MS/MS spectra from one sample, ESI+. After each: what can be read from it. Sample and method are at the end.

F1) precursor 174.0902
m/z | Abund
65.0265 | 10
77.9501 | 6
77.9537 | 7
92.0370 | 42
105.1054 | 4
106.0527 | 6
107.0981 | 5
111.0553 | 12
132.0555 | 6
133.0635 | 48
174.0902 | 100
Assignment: Small ions: 132.0555 C7H6N3+. Observed at 478 s.

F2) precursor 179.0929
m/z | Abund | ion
52.9190 | 6 | 
77.9699 | 14 | 
77.9742 | 7 | 
95.0605 | 26 | C5H7N2+ (C3H4N2O lost)
101.0310 | 6 | 
124.9108 | 7 | 
137.0823 | 100 | C6H9N4+ (C2H2O lost)
179.0929 | 15 | C8H11N4O+ precursor
Assignment: Likely formula C8H10N4O ([M+H]+, ion C8H11N4O+). Observed at 451 s.

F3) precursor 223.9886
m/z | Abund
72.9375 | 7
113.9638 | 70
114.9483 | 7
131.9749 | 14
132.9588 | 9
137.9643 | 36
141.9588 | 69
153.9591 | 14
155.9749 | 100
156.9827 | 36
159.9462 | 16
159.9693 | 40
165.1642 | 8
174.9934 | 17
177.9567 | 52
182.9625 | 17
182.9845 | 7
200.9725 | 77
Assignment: Reads as inorganic or metal-containing ion. Observed at 614 s.

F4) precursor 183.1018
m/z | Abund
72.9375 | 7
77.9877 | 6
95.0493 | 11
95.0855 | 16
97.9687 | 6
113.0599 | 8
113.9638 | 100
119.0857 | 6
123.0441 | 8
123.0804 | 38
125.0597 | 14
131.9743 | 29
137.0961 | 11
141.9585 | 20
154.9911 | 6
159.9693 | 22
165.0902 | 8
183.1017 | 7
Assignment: Composition C10H15O3+; not identified further. This scan alone may not settle the call. Much of the strong signal is not assigned to this ion. Observed at 389 s.

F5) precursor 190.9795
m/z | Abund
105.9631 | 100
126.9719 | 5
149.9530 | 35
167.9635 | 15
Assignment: Reads as inorganic or metal-containing ion. Observed at 617 s.

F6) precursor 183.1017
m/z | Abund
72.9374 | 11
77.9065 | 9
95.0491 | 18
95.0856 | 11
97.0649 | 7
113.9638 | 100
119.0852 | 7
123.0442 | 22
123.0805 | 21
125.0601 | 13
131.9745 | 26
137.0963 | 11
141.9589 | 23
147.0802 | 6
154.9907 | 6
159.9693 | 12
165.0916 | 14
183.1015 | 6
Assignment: Likely formula C10H14O3 ([M+H]+, ion C10H15O3+). Much of the strong signal is not assigned to this ion. Observed at 648 s.

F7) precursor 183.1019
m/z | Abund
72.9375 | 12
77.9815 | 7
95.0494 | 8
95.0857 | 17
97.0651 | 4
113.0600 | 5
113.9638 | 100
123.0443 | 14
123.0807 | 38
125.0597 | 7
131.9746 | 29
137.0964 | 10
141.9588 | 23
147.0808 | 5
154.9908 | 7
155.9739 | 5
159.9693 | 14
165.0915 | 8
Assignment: Likely formula C10H14O3 ([M+H]+, ion C10H15O3+). Much of the strong signal is not assigned to this ion. Observed at 360 s.

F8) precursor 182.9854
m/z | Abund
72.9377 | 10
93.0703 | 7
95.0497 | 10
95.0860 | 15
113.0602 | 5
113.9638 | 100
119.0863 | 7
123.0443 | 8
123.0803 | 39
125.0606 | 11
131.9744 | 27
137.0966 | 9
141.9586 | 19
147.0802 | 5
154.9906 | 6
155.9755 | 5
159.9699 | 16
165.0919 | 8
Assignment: Reads as inorganic or metal-containing ion. This scan alone may not settle the call. Observed at 388 s.

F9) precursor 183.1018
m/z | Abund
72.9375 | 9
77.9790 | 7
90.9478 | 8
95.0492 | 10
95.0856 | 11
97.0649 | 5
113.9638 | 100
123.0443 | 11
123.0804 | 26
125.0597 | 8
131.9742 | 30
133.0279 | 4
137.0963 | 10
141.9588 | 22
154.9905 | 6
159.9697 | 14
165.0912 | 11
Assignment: Reads as inorganic or metal-containing ion. Observed at 328 s.

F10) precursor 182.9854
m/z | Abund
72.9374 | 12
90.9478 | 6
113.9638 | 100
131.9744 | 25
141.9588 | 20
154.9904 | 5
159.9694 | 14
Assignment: Reads as inorganic or metal-containing ion. Observed at 614 s.

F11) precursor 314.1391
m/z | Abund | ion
77.9763 | 8 | 
77.9801 | 14 | 
87.0722 | 6 | 
268.0975 | 100 | C16H14NO3+ (C2H6O lost)
286.1087 | 35 | C16H16NO4+ (C2H4 lost)
311.8988 | 12 | 
311.9352 | 17 | 
Assignment: Tentatively Coumarin 314, CCOC(=O)c1cc2cc3c4c(c2oc1=O)CCCN4CCC3 (C18H19NO4, [M+H]+). Observed at 322 s.
Possible structures for C18H19NO4 [M+H]+ (probability): Coumarin 314, CCOC(=O)c1cc2cc3c4c(c2oc1=O)CCCN4CCC3, p=0.62; not listed, p=0.38

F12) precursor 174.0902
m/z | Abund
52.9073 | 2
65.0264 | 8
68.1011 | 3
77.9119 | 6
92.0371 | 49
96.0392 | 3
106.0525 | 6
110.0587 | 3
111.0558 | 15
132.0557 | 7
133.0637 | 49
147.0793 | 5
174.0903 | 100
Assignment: Neutral losses: HCN to 147.0793. Small ions: 132.0557 C7H6N3+. Observed at 600 s.

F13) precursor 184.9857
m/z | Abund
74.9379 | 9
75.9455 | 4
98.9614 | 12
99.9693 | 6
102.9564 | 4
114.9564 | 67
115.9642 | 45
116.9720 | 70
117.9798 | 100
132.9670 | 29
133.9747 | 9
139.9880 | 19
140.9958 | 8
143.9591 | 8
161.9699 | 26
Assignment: Reads as inorganic or metal-containing ion. Observed at 613 s.

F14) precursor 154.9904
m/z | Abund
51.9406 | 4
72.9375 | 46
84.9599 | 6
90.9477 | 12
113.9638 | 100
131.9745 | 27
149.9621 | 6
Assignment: Reads as inorganic or metal-containing ion. Observed at 617 s.

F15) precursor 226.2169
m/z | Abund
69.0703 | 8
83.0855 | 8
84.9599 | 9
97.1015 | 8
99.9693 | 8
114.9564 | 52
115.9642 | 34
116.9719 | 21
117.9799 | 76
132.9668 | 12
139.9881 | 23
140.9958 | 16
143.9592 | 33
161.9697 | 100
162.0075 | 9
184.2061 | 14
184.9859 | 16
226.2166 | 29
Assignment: Tentative composition C14H28NO+. This spectrum alone may not be enough to confirm it. Much of the strong signal is not assigned to this ion. Observed at 615 s.

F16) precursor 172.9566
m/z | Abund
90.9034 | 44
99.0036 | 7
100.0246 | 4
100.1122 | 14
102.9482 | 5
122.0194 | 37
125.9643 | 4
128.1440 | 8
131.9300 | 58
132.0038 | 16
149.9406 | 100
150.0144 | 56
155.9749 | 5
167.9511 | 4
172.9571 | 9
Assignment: Reads as iron adduct ion (FeC4H6N2Cl+). Observed at 615 s.

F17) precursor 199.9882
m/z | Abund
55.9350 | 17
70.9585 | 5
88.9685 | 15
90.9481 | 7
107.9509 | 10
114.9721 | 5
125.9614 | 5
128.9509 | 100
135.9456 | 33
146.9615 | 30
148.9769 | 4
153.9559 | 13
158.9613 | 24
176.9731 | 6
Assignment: Reads as inorganic or metal-containing ion. Observed at 617 s.

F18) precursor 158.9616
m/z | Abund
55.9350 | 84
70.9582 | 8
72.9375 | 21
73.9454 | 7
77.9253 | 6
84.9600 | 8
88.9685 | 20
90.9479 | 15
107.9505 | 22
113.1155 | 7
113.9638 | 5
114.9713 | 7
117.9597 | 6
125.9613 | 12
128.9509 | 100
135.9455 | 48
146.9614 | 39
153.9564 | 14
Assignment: Reads as inorganic or metal-containing ion. Observed at 616 s.

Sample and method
Acquired on: Q Exactive
Run type: pooled QC
Title: Pharm vs Control Skin study
